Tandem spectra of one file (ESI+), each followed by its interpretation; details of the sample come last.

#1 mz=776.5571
# vs over 60%
184.0730 [C5H15NO4P+]
# s 25 to 60%
146.9818
# m 5 to 25%
722.4807, 721.4776, 598.4898, 597.4858, 575.5042 [C37H67O4+], 386.2764, 385.2741 [C25H37O3+], 185.0775
# w up to 5%
723.4911, 599.5032 [C39H67O4+], 577.5168, 392.2914, 86.0971
Assignment: Best ion formula, uncertain: C45H79NO7P+. Elutes at 635 s.

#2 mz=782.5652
# vs over 60%
184.0733 [C5H15NO4P+]
# s 25 to 60%
146.9817
# m 5 to 25%
782.5661 [C44H81NO8P+ (precursor)], 780.5524, 724.4971, 723.4936 [C41H72O8P+], 721.4777, 599.5004 [C39H67O4+], 597.4849, 577.5192 [C37H69O4+], 575.5045 [C37H67O4+]
# w up to 5%
722.4822, 600.5023, 598.4893, 185.0770
Assignment: Best ion formula, uncertain: C44H81NO8P+. Class: Glycerophospholipids. Elutes at 659 s.

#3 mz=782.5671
# vs over 60%
184.0733 [C5H15NO4P+]
# s 25 to 60%
782.5676 [C44H81NO8P+ (precursor)], 146.9816
# m 5 to 25%
780.5513, 724.4978, 723.4925 [C41H72O8P+], 722.4835, 721.4782, 600.5043, 599.5002 [C39H67O4+], 597.4864, 577.5183 [C37H69O4+], 575.5038 [C37H67O4+], 185.0769
# w up to 5%
598.4890, 578.5209, 86.0973
Assignment: Best ion formula, uncertain: C44H81NO8P+. Class: Glycerophospholipids. Elutes at 628 s.

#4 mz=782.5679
# vs over 60%
782.5670 [C42H82NNaO8P+ (precursor)], 184.0731, 146.9821 [C2H5NaO4P+]
# s 25 to 60%
780.5511, 723.4938 [C39H73NaO8P+], 599.5020
# m 5 to 25%
743.4572, 729.4845, 725.4954, 724.4974, 722.4804, 721.4763, 645.4846, 600.5012, 598.4866, 597.4858, 578.5212, 577.5239 [C40H67NO+•], 576.5107, 575.5035, 164.0091 [C2H8NNaO4P+], 86.0969 [C5H12N+]
# w up to 5%
646.4857, 467.2533, 185.0751
Assignment: Best ion formula, uncertain: C42H82NNaO8P+. Class: Glycerophospholipids. Elutes at 692 s.

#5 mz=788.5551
# vs over 60%
184.0733
# m 5 to 25%
788.5555 [C44H80NNaO7P+ (precursor)], 786.6028, 730.4874 [C41H72NaO7P+•], 729.4830 [C41H71NaO7P+], 650.5215, 649.5165, 185.0762, 146.9820 [C2H5NaO4P+]
# w up to 5%
786.5026, 645.4879, 605.4916, 279.2674, 164.0072
Assignment: Best ion formula, uncertain: C44H80NNaO7P+. Class: Glycerophospholipids. Elutes at 786 s.

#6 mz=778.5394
# vs over 60%
184.0733 [C5H15NO4P+]
# m 5 to 25%
723.4935 [C41H72O8P+], 722.4817, 721.4774 [C41H70O8P+], 599.5014 [C39H67O4+], 597.4853, 577.5187 [C37H69O4+], 575.5029 [C37H67O4+], 385.2746 [C25H37O3+], 146.9815
# w up to 5%
778.5365 [C44H77NO8P+ (precursor)], 598.4894, 185.0771
Assignment: Likely formula C44H76NO8P ([M+H]+, ion C44H77NO8P+). Class: Glycerophospholipids. Elutes at 626 s.

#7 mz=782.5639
# vs over 60%
782.5654 [C42H82NNaO8P+ (precursor)], 184.0726, 146.9818 [C2H5NaO4P+]
# s 25 to 60%
780.5490, 723.4911 [C39H73NaO8P+], 599.5002
# m 5 to 25%
729.4870, 725.5032, 724.4954, 722.4815, 721.4813, 600.5037, 598.4949, 597.4865, 578.5245, 577.5167, 575.5021, 478.3328, 86.0971 [C5H12N+]
# w up to 5%
743.4595, 645.4883, 601.5126, 576.5069, 467.2550, 185.0773, 164.9924 [C2H7NaO5P+]
Assignment: Best ion formula, uncertain: C42H82NNaO8P+. Class: Glycerophospholipids. Elutes at 723 s.

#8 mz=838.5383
# vs over 60%
184.0733 [C5H15NO4P+]
# s 25 to 60%
697.5197 [C47H69O4+]
# m 5 to 25%
835.6032, 698.5206, 185.0767
# w up to 5%
836.6144, 834.6021, 699.5225, 653.5468, 651.5322 [C43H71O4+]
Assignment: Best ion formula, uncertain: C49H77NO8P+. Class: Glycerophospholipids. Elutes at 612 s.

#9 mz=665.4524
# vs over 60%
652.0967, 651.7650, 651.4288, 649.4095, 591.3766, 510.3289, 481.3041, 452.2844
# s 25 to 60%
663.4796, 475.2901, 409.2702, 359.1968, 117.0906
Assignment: Best ion formula, uncertain: C42H64O4P+. The selected precursor is its M+2 isotope peak. Elutes at 700 s.

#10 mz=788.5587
# vs over 60%
184.0734
# s 25 to 60%
788.5557 [C44H80NNaO7P+ (precursor)], 729.4849 [C41H71NaO7P+], 146.9822 [C2H5NaO4P+]
# m 5 to 25%
786.5966, 786.5080, 786.0189, 785.5883, 731.4832, 730.4892, 649.5208 [C43H69O4+], 645.4800, 606.4939, 605.4873, 279.2676 [C19H35O+], 164.0091 [C2H8NNaO4P+]
# w up to 5%
785.5389, 743.4558, 650.5179, 583.5095, 185.0740, 135.1170, 120.9627
Assignment: Best ion formula, uncertain: C44H80NNaO7P+. Class: Glycerophospholipids. Elutes at 720 s.

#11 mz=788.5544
# vs over 60%
184.0735
# s 25 to 60%
729.4821 [C41H71NaO7P+]
# m 5 to 25%
788.5563 [C44H80NNaO7P+ (precursor)], 786.5968, 786.5046, 785.5896, 743.4621, 730.4877 [C41H72NaO7P+•], 650.5167, 649.5205 [C43H69O4+], 646.4906, 645.4830, 623.5032, 605.4930, 279.2703, 185.0770, 164.0085 [C2H8NNaO4P+], 146.9816 [C2H5NaO4P+]
# w up to 5%
744.4594, 731.4907, 624.5072, 606.4927, 120.9657
Assignment: Best ion formula, uncertain: C44H80NNaO7P+. Class: Glycerophospholipids. Elutes at 677 s.

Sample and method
Source given for the study: food metagenome
Mass spectrometer: maXis
Preparation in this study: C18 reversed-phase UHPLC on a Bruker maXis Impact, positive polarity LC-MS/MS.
Setting: food
Method: maXis Impact C18 RP-UHPLC positive mode
Material: salmon
Project: GFOP CMI workshop test data
